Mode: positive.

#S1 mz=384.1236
5-20%	84.9603 / 107.0491 [C7H7O+] / 114.0354 / 122.0591 [C7H8NO+] / 134.0595 [C8H8NO+] / 136.0769 / 156.0323 [C3H10NO4S+] / 163.0873 [C9H11N2O+] / 174.0526 / 175.1191 / 186.0273 / 190.0678 [C11H12NS+] / 203.0399 / 217.0639 [C8H13N2O3S+] / 243.1113 / 283.0956 / 295.1127
above 20% of base peak	160.0427 [C6H10NO2S+] / 184.0292 [C7H8N2O2S+•] / 189.0687 [C7H13N2O2S+] / 202.0387 [C4H12NO6S+] / 220.0499
What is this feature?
Tentatively amoxicilloic acid, CC1(C)SC(C(NC(=O)C(N)c2ccc(O)cc2)C(=O)O)NC1C(=O)O or a related isomer (C16H21N3O6S, [M+H]+). A better scan would help confirm this. Estimated probability 0.52. It comes off at 77 s.
Chance of each structure for C16H21N3O6S [M+H]+: amoxicilloic acid, CC1(C)SC(C(NC(=O)C(N)c2ccc(O)cc2)C(=O)O)NC1C(=O)O, p=52% | other, p=48%

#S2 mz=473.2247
below 5%	117.0736 / 120.0441 / 122.0607 / 133.0760 / 149.0717 / 161.0699 / 166.0495 / 179.0800 / 197.0808 / 213.0873 / 215.1398 / 232.1452 / 241.0849 / 295.1480 / 323.1442
5-20%	116.0711 [C5H10NO2+] / 196.0797 / 224.0740 / 294.1454 [C14H20N3O4+] / 322.1396 [C15H20N3O5+]
above 20% of base peak	195.0768 [C9H11N2O3+] / 223.0717 [C10H11N2O4+]
What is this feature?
Best ion formula, uncertain: C20H33N4O9+. This ion alone may not settle the call. Estimated probability 0.71. It comes off at 188 s.

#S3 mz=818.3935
below 5%	70.0645 [C4H8N+] / 98.0576 / 155.0347 / 374.1734 / 459.2126 / 540.2620 [C19H38N7O11+] / 588.2710 / 657.3406 [C36H45N6O6+]
5-20%	136.0754 [C8H10NO+] / 229.0390 / 231.1364 [C13H17N3O+•] / 234.1333 / 261.1228 [C14H17N2O3+] / 262.1291 / 328.1465 [C9H22N5O8+] / 401.0739 / 559.2828 / 656.3300
above 20% of base peak	233.1299 / 558.2771 [C24H40N5O10+] / 655.3287 [C29H47N6O11+] / 818.3931 [precursor]
Annotation?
Best ion formula, uncertain: C38H56N7O13+. Estimated probability 0.64. It comes off at 196 s.

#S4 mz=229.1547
5-20%	70.0652 [C4H8N+] / 96.0812 [C6H10N+] / 124.0731 / 152.9546
above 20% of base peak	84.9590 / 142.0863 [C7H12NO2+] / 229.1546 [precursor]
Best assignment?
Tentatively Tmap, CC(C(=O)N1CCCC1C(=O)[O-])[N+](C)(C)C (C11H21N2O3, [M]+). Estimated probability 0.61. It comes off at 61 s.
Chance of each structure for C11H20N2O3 [M]+: Tmap, CC(C(=O)N1CCCC1C(=O)[O-])[N+](C)(C)C, p=61% | other, p=39%

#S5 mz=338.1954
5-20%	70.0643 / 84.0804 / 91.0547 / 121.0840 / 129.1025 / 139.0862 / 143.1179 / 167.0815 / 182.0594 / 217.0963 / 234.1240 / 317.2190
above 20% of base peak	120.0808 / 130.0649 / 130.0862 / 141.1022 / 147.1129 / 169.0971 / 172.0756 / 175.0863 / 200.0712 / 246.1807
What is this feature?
Low-mass fragments fit 147.1129 C6H15N2O2+, 143.1179 C7H15N2O+, 141.1022 C7H13N2O+, 139.0862 C7H11N2O+, 130.0862 C6H12NO2+, 130.0649 C9H8N+, 129.1025 C6H13N2O+, 120.0808 C8H10N+, 84.0804 C5H10N+. No formula scored well. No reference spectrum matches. It comes off at 204 s.

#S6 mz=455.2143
below 5%	70.0650 / 72.0804 / 110.0729 / 120.0445 / 122.0601 / 149.0720 / 161.0706 / 166.0492 / 167.0823 / 179.0827 / 213.0876 / 225.0752 / 232.1448 / 276.1330 / 295.1455
5-20%	116.0706 [C5H10NO2+] / 196.0801 / 224.0748 / 294.1450 [C14H20N3O4+] / 322.1401 [C15H20N3O5+]
above 20% of base peak	195.0769 [C9H11N2O3+] / 223.0712 [C10H11N2O4+]
Identity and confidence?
Best ion formula, uncertain: C20H31N4O8+. This ion alone may not settle the call. Estimated probability 0.71. It comes off at 192 s.

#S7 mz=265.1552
below 5%	73.0839 / 84.0799 [C5H10N+] / 84.9623 / 86.0976 / 91.0547 / 104.0592 / 129.1022 [C6H13N2O+] / 131.0515 / 146.0971 / 149.0588
5-20%	103.0534 [C8H7+] / 107.0509 / 116.0701 [C5H10NO2+] / 121.0828 / 166.0855 [C9H12NO2+]
above 20% of base peak	72.0806 [C4H10N+] / 120.0810 [C8H10N+]
Annotation?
Ion C14H21N2O3+, likely [M+H]+ of C14H20N2O3; structure open. Likely class: Carboxylic acids and derivatives. Estimated probability 0.99. It comes off at 201 s.
Chance of each structure for C14H20N2O3 [M+H]+: Valylphenylalanine, CC(C)C(N)C(=O)NC(Cc1ccccc1)C(=O)O, p=10% | other, p=90%

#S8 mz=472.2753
below 5%	183.1120 [C9H15N2O2+]
5-20%	70.0663 / 86.0970 [C5H12N+] / 110.0718 [C5H8N3+] / 116.0705 [C5H10NO2+] / 128.0694 / 129.1007 / 130.0930 / 136.0780 / 143.0825 / 143.1215 / 160.1152 / 169.0988 / 169.1344 [C9H17N2O+] / 173.0925 [C7H13N2O3+] / 175.1112 [C12H15O+] / 188.1111 / 197.1307 / 201.1264 [C14H17O+] / 223.0710 [C10H11N2O4+]
above 20% of base peak	159.1133 [C7H15N2O2+] / 187.1077 [C8H15N2O3+]
Which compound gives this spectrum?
Best ion formula, uncertain: C21H38N5O7+. Estimated probability 0.53. It comes off at 201 s.

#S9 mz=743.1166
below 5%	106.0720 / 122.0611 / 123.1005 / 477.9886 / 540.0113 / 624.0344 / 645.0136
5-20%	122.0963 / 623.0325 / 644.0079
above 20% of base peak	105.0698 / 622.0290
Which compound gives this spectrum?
Low-mass fragments fit 122.0963 C8H12N+, 105.0698 C8H9+. No formula scored well. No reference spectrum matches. It comes off at 95 s.

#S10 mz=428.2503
5-20%	70.0653 [C4H8N+] / 72.0810 [C4H10N+] / 84.0449 [C4H6NO+] / 84.0816 [C5H10N+] / 86.0958 [C5H12N+] / 120.0814 [C8H10N+] / 130.1045 / 136.0766 [C8H10NO+] / 155.0819 [C7H11N2O2+] / 171.1134 [C8H15N2O2+] / 173.0906 / 183.1490 [C10H19N2O+] / 187.1088 / 215.1398 [C10H19N2O3+] / 244.1680 / 285.1881 / 369.1821
above 20% of base peak	116.0707 [C5H10NO2+] / 129.1023 [C6H13N2O+] / 157.0975 [C7H13N2O2+] / 213.1228 [C10H17N2O3+] / 214.1195 [C9H16N3O3+]
Annotation?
Tentatively CC(C)C(NC(=O)CN)C(=O)NCC(=O)NC(C(=O)N1CCCC1C(=O)O)C(C)C or a related isomer (C19H33N5O6, [M+H]+). Likely class: Polypeptides. Estimated probability 0.57. It comes off at 207 s.
Chance of each structure for C19H33N5O6 [M+H]+: CC(C)C(NC(=O)CN)C(=O)NCC(=O)NC(C(=O)N1CCCC1C(=O)O)C(C)C, p=57% | other, p=43%

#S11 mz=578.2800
below 5%	70.0645 [C4H8N+] / 136.0776 / 155.0825 / 157.1350 / 173.0930 / 185.0929 / 187.1072 [C8H15N2O3+] / 187.1426 / 203.1224 / 215.1051 / 230.1138 [C9H16N3O4+] / 235.1068 [C12H15N2O3+] / 334.1771 / 384.1747 [C15H27N3NaO7+]
5-20%	129.1020 [C6H13N2O+] / 338.1680 / 437.2035 / 481.2274 [C20H34N4NaO8+] / 482.2332 / 534.2571 / 560.2692 [C25H39N5NaO8+]
above 20% of base peak	578.2805 [precursor]
Identity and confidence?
Best ion formula, uncertain: C25H41N5NaO9+. Estimated probability 0.54. It comes off at 207 s.

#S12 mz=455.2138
below 5%	72.0811 / 110.0680 / 120.0431 / 136.0725 / 141.1006 / 155.0818 [C7H11N2O2+] / 161.0721 / 166.0546 / 173.0922 [C7H13N2O3+] / 207.1126 [C11H15N2O2+] / 215.1387
5-20%	84.0812 [C5H10N+] / 116.0695 / 129.1018 [C6H13N2O+] / 132.0647 [C5H10NO3+] / 196.0807 / 213.0869 [C9H13N2O4+] / 224.0748 / 294.1462 / 322.1421
above 20% of base peak	195.0759 [C9H11N2O3+] / 223.0718 [C10H11N2O4+]
What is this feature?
Best ion formula, uncertain: C20H31N4O8+. This ion alone may not settle the call. Estimated probability 0.57. It comes off at 189 s.

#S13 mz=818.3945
below 5%	126.0572 / 127.0384 [C6H7O3+] / 155.0327 / 232.1359 / 408.1958 [C28H26NO2+] / 445.2294 [C19H33N4O8+] / 540.2803 / 544.2363 [C21H34N7O10+]
5-20%	136.0759 [C8H10NO+] / 231.1347 / 234.1325 / 261.1230 [C14H17N2O3+] / 328.1508 / 374.1694 / 425.2017 / 559.2834 / 588.2680 / 656.3340
above 20% of base peak	233.1286 [C13H17N2O2+] / 558.2792 / 655.3323 / 818.3912 [precursor]
What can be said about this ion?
Best ion formula, uncertain: C38H56N7O13+. Estimated probability 0.64. It comes off at 198 s.

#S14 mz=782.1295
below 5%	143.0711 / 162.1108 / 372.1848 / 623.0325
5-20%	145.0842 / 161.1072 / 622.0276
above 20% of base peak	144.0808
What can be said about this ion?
Low-mass fragments fit 161.1072 C10H13N2+, 144.0808 C10H10N+. No formula scored well. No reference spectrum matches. It comes off at 181 s.

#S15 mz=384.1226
5-20%	107.0485 [C7H7O+] / 114.0378 [C5H8NS+] / 138.0233 / 143.0621 / 156.0343 / 160.0421 [C6H10NO2S+] / 163.0886 / 174.0417 / 183.0586 [C8H11N2OS+] / 185.0262 [C8H9O3S+] / 190.0723 / 191.0814 [C10H11N2O2+] / 192.0531 / 203.0437 / 217.0619 / 255.1000 / 283.0982 [C12H17N3O3S+•] / 323.1094
above 20% of base peak	184.0271 [C4H10NO5S+] / 189.0699 / 202.0395 / 220.0490
Annotation?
Tentatively amoxicilloic acid, CC1(C)SC(C(NC(=O)C(N)c2ccc(O)cc2)C(=O)O)NC1C(=O)O or a related isomer (C16H21N3O6S, [M+H]+). A better scan would help confirm this. Estimated probability 0.54. It comes off at 78 s.
Chance of each structure for C16H21N3O6S [M+H]+: amoxicilloic acid, CC1(C)SC(C(NC(=O)C(N)c2ccc(O)cc2)C(=O)O)NC1C(=O)O, p=54% | other, p=46%

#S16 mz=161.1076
below 5%	72.0811 / 103.0535 [C8H7+] / 116.0526 / 118.0680 / 128.0518 / 129.0593 / 132.0823 / 142.0652 / 146.0612
5-20%	91.0540 [C7H7+] / 115.0541 [C9H7+] / 127.0545 / 145.0836 / 155.0600
above 20% of base peak	117.0691 [C9H9+] / 143.0728 [C10H9N+•] / 144.0805 [C10H10N+]
Best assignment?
[M+H]+ of C10H12N2, probably Tryptamine, NCCc1c[nH]c2ccccc12. Likely class: Indoles and derivatives. Estimated probability 0.83. It comes off at 181 s.
Chance of each structure for C10H12N2 [M+H]+: Tryptamine, NCCc1c[nH]c2ccccc12, p=83% | other, p=17%

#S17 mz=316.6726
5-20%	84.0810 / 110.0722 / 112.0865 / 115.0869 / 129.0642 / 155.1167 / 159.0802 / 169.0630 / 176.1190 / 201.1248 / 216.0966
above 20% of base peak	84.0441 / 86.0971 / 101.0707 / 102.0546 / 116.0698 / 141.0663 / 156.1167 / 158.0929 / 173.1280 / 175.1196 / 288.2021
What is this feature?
Low-mass fragments fit 115.0869 C5H11N2O+, 112.0865 C5H10N3+, 102.0546 C4H8NO2+, 101.0707 C4H9N2O+, 84.0810 C5H10N+, 84.0441 C4H6NO+. No formula scored well. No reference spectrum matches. It comes off at 177 s.

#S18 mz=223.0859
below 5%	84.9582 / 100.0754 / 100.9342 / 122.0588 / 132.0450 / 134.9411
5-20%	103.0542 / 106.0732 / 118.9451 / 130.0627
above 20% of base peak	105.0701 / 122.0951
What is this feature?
Best ion formula, uncertain: C14H11N2O+. It comes off at 96 s.

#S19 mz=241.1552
5-20%	70.0646 [C4H8N+] / 84.0456 / 84.0818 / 110.0722 / 121.0646 [C8H9O+] / 128.1072 [C7H14NO+] / 196.0965 [C10H14NO3+]
above 20% of base peak	241.1545 [precursor]
Which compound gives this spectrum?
Composition C12H21N2O3+; not identified further. A better scan would help confirm this. Estimated probability 0.91. It comes off at 37 s.

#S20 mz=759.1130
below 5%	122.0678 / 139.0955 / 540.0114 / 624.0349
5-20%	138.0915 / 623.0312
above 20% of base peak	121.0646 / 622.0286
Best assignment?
Low-mass fragments fit 138.0915 C8H12NO+, 121.0646 C8H9O+. No formula scored well. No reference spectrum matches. It comes off at 34 s.

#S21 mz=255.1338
5-20%	94.0681 / 103.0524 / 105.0685 / 110.0718 / 116.0702 [C5H10NO2+] / 129.1019 [C6H13N2O+] / 131.0878 / 132.0815 [C9H10N+] / 133.0864 [C6H13O3+] / 134.0960 [C9H12N+] / 149.1162 / 150.0941 / 158.0965 [C11H12N+] / 160.0414 / 160.0989 / 173.1059 / 176.1050 / 176.1260
above 20% of base peak	84.0805 [C5H10N+] / 120.0801 [C8H10N+] / 148.1118 [C10H14N+] / 175.1221 [C11H15N2+]
Which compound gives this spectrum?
Ion C12H19N2O4+, likely [M+H]+ of C12H18N2O4; structure open. Estimated probability 0.87. It comes off at 180 s.
Chance of each structure for C12H18N2O4 [M+H]+: pyrraline, NC(CCCCn1c(C=O)ccc1CO)C(=O)O, p=30% | other, p=70%

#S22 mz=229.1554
below 5%	84.0802 / 100.0768 / 114.0874 / 124.0765 [C7H10NO+] / 187.0101 / 191.0027
5-20%	70.0649 [C4H8N+] / 84.0450 [C4H6NO+] / 84.9613 / 96.0809 [C6H10N+] / 114.0549 [C5H8NO2+] / 128.9998 / 143.0908
above 20% of base peak	142.0862 [C7H12NO2+] / 229.1547 [precursor]
What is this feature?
Tentatively Tmap, CC(C(=O)N1CCCC1C(=O)[O-])[N+](C)(C)C (C11H21N2O3, [M]+). Estimated probability 0.62. It comes off at 27 s.
Chance of each structure for C11H20N2O3 [M]+: Tmap, CC(C(=O)N1CCCC1C(=O)[O-])[N+](C)(C)C, p=62% | other, p=38%

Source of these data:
Organism or sample type: Acinonyx jubatus
MS platform: maXis
Health: healthy
Method: C18 positive ESI maXis
Material: feces
Treatment: original diet (Special Beef)
Study: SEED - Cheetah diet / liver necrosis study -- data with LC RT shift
